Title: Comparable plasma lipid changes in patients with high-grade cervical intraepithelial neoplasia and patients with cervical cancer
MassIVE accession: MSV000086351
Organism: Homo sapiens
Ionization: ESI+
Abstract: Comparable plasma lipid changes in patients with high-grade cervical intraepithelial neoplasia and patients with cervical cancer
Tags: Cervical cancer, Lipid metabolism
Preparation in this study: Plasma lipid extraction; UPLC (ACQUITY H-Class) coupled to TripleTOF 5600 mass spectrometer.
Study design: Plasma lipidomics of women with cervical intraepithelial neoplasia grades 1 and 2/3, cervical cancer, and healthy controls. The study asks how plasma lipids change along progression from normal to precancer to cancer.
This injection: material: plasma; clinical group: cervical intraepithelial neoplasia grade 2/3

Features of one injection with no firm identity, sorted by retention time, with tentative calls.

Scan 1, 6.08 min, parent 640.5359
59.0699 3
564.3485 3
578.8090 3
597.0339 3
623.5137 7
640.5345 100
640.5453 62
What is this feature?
Likely inorganic or metal-containing ion.

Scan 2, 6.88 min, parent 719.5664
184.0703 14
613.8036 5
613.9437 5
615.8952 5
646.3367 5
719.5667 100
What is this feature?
Best ion formula, uncertain: C39H80N2O7P+. A better scan would help confirm this.

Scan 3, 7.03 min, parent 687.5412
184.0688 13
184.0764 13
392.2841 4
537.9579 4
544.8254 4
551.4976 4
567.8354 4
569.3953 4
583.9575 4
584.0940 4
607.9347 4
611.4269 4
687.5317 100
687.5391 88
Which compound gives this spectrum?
Best ion formula, uncertain: C38H76N2O6P+.

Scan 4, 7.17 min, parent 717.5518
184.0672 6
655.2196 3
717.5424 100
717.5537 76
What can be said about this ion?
Best ion formula, uncertain: C39H78N2O7P+. A better scan would help confirm this.

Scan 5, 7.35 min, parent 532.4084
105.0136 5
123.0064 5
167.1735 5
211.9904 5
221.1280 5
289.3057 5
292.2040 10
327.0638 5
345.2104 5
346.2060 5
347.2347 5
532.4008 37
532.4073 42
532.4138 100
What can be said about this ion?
Best ion formula, uncertain: C30H59O5S+. What was isolated is the M+1 isotope of that ion.

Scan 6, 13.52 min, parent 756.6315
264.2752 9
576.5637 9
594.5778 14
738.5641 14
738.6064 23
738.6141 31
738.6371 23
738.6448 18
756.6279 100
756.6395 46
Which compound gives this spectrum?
Best ion formula, uncertain: C44H86NO8+.

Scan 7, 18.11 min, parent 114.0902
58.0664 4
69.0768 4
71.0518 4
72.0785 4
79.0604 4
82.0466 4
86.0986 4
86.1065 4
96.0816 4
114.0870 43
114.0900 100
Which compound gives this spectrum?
The ion is C6H12NO+. A better scan would help confirm this.
